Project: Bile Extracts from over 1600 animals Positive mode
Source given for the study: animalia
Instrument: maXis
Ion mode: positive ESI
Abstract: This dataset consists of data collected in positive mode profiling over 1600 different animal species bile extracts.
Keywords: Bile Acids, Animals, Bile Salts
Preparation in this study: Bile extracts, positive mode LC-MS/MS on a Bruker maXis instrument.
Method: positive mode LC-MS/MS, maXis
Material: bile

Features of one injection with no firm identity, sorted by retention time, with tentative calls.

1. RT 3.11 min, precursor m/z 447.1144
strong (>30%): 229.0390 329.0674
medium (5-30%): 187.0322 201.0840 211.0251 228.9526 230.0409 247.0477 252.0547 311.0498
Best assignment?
Ranked ion formulas (unconfirmed): C17H24N2O10P+, score 0.15.

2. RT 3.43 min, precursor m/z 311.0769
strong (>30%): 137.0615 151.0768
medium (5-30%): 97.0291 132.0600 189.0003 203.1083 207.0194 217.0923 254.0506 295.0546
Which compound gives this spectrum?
Small ions: 97.0291 C5H5O2+.

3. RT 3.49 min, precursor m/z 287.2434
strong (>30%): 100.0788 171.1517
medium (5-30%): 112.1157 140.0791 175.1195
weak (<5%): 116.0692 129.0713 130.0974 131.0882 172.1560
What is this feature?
Best ion formula, uncertain: C14H31N4O2+. Much of the strong signal is not assigned to this ion.

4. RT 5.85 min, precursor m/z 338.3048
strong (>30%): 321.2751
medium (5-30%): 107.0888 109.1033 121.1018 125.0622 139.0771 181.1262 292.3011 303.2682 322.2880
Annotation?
Composition C21H40NO2+; not identified further.

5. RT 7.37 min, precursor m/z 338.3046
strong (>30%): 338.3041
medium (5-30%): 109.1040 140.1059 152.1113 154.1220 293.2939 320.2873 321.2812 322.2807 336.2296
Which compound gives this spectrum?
Best ion formula, uncertain: C21H40NO2+.
